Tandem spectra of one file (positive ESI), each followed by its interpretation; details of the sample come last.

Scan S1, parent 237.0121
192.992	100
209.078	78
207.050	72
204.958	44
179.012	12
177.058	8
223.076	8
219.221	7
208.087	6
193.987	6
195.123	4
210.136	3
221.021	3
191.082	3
Likely inorganic or metal-containing ion. A better scan would help confirm this. Retention time: 12.1 min.

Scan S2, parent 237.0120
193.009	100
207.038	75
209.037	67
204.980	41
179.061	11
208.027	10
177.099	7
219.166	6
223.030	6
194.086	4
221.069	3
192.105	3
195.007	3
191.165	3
Likely inorganic or metal-containing ion. A better scan would help confirm this. Retention time: 12.1 min.

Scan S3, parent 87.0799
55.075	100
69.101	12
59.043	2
Tentative composition C5H11O+. A better scan would help confirm this. Much of the strong signal is not assigned to this ion. Retention time: 12.1 min.

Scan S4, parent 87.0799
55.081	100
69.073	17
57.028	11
Tentative composition C5H11O+. Much of the strong signal is not assigned to this ion. Retention time: 12.0 min.

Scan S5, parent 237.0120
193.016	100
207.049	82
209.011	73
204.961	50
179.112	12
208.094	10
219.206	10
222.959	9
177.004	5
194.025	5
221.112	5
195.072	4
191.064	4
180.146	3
Likely inorganic or metal-containing ion. A better scan would help confirm this. Retention time: 12.0 min.

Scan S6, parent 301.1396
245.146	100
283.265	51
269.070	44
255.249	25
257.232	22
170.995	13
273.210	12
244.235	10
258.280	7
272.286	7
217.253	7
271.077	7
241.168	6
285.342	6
Tentative composition C16H22NaO4+. This ion alone may not settle the call. Much of the strong signal is not assigned to this ion. Retention time: 12.0 min.

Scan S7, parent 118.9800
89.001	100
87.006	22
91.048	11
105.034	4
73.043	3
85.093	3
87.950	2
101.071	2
Likely inorganic or metal-containing ion. A better scan would help confirm this. Retention time: 12.6 min.

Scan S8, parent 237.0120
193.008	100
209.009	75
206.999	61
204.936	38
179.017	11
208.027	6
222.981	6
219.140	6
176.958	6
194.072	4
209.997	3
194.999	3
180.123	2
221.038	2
Likely inorganic or metal-containing ion. A better scan would help confirm this. Retention time: 12.1 min.

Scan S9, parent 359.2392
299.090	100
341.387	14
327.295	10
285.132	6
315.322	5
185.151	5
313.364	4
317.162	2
Likely siloxane background ion. A better scan would help confirm this. Retention time: 11.9 min.

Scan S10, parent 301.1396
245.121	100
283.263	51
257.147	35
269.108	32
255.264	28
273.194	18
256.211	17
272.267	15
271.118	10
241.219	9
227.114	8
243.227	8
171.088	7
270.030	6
Tentative composition C16H22NaO4+. This ion alone may not settle the call. Much of the strong signal is not assigned to this ion. Retention time: 12.0 min.

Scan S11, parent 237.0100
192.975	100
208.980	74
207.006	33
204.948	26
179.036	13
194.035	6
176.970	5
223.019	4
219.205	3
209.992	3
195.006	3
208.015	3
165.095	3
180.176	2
Likely inorganic or metal-containing ion. A better scan would help confirm this. Retention time: 12.5 min.

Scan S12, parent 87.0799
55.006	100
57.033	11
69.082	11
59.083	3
The ion is C5H11O+. A better scan would help confirm this. Much of the strong signal is not assigned to this ion. Retention time: 12.2 min.

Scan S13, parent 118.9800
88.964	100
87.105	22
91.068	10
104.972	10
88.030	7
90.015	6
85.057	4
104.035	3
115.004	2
Likely inorganic or metal-containing ion. A better scan would help confirm this. Retention time: 12.5 min.

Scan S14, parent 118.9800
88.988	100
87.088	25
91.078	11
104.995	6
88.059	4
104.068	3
Likely inorganic or metal-containing ion. A better scan would help confirm this. Retention time: 12.6 min.

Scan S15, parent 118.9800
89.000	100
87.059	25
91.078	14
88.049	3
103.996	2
Likely inorganic or metal-containing ion. A better scan would help confirm this. Retention time: 12.0 min.

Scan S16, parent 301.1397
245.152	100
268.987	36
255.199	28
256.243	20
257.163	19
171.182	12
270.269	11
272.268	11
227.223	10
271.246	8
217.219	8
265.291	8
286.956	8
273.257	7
Tentative composition C16H22NaO4+. This ion alone may not settle the call. Much of the strong signal is not assigned to this ion. Retention time: 11.9 min.

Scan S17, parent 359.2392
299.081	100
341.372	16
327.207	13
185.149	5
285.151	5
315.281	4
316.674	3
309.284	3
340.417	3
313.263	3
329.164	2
Likely siloxane background ion. A better scan would help confirm this. Retention time: 11.9 min.

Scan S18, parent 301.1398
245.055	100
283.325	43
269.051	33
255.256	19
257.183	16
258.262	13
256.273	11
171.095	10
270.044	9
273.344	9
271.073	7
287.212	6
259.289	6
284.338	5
The ion is C16H22NaO4+. This ion alone may not settle the call. Much of the strong signal is not assigned to this ion. Retention time: 12.0 min.

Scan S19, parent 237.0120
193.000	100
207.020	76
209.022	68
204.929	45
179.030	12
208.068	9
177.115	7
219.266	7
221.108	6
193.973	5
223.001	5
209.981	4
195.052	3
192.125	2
Likely inorganic or metal-containing ion. A better scan would help confirm this. Retention time: 12.0 min.

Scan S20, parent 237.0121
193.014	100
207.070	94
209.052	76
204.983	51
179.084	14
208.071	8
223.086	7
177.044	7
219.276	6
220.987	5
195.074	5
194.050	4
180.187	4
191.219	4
Likely inorganic or metal-containing ion. A better scan would help confirm this. Retention time: 12.0 min.

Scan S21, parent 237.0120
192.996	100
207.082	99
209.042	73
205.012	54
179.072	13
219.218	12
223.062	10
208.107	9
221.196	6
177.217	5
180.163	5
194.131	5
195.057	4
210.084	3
Likely inorganic or metal-containing ion. A better scan would help confirm this. Retention time: 11.9 min.

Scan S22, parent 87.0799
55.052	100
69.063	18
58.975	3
Tentative composition C5H11O+. Much of the strong signal is not assigned to this ion. Retention time: 12.0 min.

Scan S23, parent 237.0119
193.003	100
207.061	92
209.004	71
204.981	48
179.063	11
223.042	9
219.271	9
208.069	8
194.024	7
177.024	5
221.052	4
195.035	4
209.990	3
Likely inorganic or metal-containing ion. A better scan would help confirm this. Retention time: 12.0 min.

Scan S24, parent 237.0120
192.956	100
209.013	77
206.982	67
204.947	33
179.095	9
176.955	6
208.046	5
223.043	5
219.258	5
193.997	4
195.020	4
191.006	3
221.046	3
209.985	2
Likely inorganic or metal-containing ion. Retention time: 12.1 min.

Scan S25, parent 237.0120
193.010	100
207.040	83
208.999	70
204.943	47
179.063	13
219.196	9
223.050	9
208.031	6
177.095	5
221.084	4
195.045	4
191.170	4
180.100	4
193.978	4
Likely inorganic or metal-containing ion. A better scan would help confirm this. Retention time: 12.0 min.

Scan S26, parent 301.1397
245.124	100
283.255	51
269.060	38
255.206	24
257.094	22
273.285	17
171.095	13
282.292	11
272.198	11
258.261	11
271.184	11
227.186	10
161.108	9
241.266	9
The ion is C16H22NaO4+. This ion alone may not settle the call. Much of the strong signal is not assigned to this ion. Retention time: 11.9 min.

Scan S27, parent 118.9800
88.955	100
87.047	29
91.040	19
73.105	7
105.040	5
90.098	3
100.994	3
Likely inorganic or metal-containing ion. A better scan would help confirm this. Retention time: 12.0 min.

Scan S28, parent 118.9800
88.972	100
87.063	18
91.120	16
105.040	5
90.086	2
Likely inorganic or metal-containing ion. A better scan would help confirm this. Retention time: 12.0 min.

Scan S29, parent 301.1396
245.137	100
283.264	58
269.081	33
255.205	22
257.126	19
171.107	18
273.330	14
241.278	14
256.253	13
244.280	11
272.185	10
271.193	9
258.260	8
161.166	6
The ion is C16H22NaO4+. This ion alone may not settle the call. Much of the strong signal is not assigned to this ion. Retention time: 12.0 min.

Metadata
Organism or sample type: Homo sapiens
Mass spectrometer: LTQ Orbitrap Velos (Thermo Scientific)
Sample metadata: material: maternal plasma
Project: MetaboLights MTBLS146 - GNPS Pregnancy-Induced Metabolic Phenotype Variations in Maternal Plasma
Keywords: Homo sapiens
MassIVE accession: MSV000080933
